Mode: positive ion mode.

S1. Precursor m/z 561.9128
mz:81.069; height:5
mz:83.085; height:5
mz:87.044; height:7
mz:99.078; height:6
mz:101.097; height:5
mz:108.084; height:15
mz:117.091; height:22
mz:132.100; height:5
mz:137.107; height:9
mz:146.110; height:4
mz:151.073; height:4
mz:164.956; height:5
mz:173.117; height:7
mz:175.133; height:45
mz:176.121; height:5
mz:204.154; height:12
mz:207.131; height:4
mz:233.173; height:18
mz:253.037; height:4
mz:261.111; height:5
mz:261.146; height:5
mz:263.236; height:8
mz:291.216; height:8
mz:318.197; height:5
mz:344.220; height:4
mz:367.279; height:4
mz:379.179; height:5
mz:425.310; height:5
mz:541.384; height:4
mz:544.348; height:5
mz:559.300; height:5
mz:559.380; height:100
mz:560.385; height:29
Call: Small ions: 137.107 C8H13N2+, 117.091 C6H13O2+, 87.044 C4H7O2+. No formula scored well. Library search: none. RT 7.3 min.

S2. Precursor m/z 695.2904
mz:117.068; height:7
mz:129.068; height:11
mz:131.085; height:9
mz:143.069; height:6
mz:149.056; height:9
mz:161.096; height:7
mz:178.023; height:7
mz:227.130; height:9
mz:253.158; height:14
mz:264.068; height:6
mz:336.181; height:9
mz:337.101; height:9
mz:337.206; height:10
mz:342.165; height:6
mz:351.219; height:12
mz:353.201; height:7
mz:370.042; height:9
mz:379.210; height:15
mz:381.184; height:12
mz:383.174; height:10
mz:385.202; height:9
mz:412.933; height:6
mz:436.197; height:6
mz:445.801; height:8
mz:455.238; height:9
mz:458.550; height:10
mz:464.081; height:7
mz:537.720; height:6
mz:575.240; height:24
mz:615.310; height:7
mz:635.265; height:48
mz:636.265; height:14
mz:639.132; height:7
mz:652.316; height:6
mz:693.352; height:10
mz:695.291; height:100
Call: Mass differences fit C2H4O2 to 635.265. Small ions: 143.069 C7H11O3+, 131.085 C10H11+. No formula scored well. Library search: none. RT 4.8 min.

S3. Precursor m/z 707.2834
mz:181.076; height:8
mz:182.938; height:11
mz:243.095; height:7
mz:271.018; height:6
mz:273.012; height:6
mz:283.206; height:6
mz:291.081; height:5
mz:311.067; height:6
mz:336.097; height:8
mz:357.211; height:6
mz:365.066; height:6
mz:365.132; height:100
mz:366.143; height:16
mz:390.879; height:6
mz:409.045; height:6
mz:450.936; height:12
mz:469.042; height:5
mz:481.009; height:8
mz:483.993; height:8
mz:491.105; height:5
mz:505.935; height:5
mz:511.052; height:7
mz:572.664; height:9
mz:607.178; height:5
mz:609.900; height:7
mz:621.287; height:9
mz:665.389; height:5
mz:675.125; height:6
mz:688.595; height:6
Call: [2M+Na]+ of C20H22O5; a weak lead is Di(propylene glycol) dibenzoate, CC(COCC(C)OC(=O)c1ccccc1)OC(=O)c1ccccc1 or something close to it. This ion alone may not settle the call. (p = 0.63). RT 1.2 min.
Peaks:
243.095 C13H16NaO3+
271.018 C12H8NaO6+
291.081 C13H16NaO6+
311.067 C21H11O3+
365.132 C20H22NaO5+
366.143 C22H22O5+•
491.105 C28H20NaO7+

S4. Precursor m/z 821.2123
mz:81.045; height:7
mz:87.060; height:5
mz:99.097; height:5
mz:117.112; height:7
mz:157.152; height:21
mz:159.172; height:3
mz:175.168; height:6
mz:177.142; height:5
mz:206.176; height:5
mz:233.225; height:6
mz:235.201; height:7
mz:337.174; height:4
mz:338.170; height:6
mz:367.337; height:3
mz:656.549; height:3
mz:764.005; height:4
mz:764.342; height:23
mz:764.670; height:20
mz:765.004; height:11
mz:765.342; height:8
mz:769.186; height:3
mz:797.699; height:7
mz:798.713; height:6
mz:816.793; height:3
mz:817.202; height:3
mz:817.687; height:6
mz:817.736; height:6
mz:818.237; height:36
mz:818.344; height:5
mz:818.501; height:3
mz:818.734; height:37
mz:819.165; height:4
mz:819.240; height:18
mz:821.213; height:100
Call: Small ions: 159.172 C10H23O+, 117.112 C4H13N4+, 81.045 C4H5N2+. No formula scored well. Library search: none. RT 9.6 min.

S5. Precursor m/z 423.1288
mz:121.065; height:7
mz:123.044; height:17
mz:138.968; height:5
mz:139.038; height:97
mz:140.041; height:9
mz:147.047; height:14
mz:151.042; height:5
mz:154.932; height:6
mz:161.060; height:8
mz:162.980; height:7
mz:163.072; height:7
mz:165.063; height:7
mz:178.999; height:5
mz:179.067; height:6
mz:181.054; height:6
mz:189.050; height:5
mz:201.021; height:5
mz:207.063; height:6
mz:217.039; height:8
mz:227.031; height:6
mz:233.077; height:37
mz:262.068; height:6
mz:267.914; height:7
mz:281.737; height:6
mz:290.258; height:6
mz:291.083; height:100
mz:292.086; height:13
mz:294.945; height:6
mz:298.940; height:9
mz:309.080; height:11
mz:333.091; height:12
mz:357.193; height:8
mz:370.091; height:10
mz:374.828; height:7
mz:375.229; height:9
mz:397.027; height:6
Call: [M+H]+ of C20H22O10; probably Oc1ccc(C2Oc3cc(OC4OCC(O)C(O)C4O)cc(O)c3CC2O)cc1O or a near isomer. Class: Flavonoids. (p = 0.74). RT 0.7 min.
Chance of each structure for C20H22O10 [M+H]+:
Oc1ccc(C2Oc3cc(OC4OCC(O)C(O)C4O)cc(O)c3CC2O)cc1O 0.32
OCC1OC(Oc2cc(O)c3c(c2)OC(c2ccc(O)c(O)c2)C(O)C3)C(O)C1O 0.14
OCC1OC(OC2Cc3c(O)cc(O)cc3OC2c2ccc(O)c(O)c2)C(O)C1O 0.06
Oc1cc(O)c2c(c1)OC(c1ccc(O)c(O)c1)C(OC1OCC(O)C(O)C1O)C2 0.04
something else 0.44
Peaks:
139.038 C7H7O3+
201.021 C4H9O9+
207.063 C11H11O4+
227.031 C13H7O4+ loss of C7H16O6
233.077 C13H13O4+ loss of C7H10O6
291.083 C15H15O6+ loss of C5H8O4
309.080 C11H17O10+ loss of C9H6

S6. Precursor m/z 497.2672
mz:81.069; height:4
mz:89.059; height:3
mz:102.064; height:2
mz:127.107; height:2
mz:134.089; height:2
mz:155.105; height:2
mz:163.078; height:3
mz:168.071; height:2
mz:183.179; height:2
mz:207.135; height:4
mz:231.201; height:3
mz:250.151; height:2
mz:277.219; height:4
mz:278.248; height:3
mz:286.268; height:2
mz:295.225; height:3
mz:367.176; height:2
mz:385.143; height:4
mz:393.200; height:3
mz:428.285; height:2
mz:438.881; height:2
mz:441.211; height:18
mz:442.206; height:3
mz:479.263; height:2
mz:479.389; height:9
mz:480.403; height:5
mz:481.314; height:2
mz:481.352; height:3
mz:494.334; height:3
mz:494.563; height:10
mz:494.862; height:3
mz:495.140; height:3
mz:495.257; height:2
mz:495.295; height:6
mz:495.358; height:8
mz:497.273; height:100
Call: Small ions: 89.059 C4H9O2+, 81.069 C6H9+. No formula scored well. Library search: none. RT 7.3 min.

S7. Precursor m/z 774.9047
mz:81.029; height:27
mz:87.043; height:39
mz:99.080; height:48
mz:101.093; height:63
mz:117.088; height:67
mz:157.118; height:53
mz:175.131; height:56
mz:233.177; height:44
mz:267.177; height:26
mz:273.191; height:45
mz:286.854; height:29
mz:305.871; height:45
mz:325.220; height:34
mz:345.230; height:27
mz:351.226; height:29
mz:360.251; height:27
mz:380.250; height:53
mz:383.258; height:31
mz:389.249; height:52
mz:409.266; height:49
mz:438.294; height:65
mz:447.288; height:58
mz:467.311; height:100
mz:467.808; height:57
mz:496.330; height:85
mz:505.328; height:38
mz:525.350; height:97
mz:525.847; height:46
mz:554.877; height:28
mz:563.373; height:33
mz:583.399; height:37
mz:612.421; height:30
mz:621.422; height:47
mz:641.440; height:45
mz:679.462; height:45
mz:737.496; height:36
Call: Small ions: 99.080 C6H11O+, 87.043 C4H7O2+. No formula scored well. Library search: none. RT 9.9 min.

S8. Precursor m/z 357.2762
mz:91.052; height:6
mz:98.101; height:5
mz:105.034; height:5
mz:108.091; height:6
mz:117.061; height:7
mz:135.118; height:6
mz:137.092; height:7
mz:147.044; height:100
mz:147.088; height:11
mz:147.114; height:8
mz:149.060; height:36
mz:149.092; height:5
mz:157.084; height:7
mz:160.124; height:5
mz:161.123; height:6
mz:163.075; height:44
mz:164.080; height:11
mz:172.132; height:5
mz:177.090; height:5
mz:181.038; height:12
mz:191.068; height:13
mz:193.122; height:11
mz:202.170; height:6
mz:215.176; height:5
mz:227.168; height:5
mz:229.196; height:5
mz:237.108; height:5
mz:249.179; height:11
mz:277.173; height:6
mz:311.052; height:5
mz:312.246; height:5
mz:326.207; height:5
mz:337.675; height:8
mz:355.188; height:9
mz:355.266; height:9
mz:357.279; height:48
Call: Composition C24H37O2+; not identified further. This scan alone may not settle the call. RT 4.9 min.

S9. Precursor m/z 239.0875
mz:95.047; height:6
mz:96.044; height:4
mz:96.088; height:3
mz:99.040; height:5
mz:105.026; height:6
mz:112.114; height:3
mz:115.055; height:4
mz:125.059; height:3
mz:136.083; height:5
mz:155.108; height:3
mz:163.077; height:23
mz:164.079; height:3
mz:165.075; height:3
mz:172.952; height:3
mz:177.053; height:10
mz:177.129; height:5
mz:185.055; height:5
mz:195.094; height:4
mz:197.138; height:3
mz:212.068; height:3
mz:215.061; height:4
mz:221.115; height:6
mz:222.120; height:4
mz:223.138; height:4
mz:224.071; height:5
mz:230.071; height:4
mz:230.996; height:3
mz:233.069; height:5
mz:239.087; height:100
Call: Best ion formula, uncertain: C10H16NaO5+. This ion alone may not settle the call. RT 2.6 min.

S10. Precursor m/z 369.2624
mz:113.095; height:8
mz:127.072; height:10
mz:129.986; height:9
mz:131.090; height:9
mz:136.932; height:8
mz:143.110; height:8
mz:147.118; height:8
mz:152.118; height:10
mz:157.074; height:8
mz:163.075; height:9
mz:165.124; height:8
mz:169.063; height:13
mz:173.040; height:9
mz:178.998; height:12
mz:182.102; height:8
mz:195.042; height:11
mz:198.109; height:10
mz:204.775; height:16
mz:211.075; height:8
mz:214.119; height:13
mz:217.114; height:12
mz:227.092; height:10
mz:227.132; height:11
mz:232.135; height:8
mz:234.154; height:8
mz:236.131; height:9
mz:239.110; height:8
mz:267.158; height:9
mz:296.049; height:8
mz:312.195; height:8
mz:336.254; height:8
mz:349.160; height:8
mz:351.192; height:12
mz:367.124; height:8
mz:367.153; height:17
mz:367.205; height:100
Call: Composition C21H37O5+; not identified further. This scan alone may not settle the call. Much of the strong signal is not assigned to this ion. RT 3.9 min.

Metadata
Source: Homo sapiens
MS platform: maXis
Preparation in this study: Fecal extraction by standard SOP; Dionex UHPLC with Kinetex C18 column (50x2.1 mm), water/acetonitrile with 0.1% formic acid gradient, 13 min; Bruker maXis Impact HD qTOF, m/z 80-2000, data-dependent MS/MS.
Material: feces
Data set: Danone fermentation study
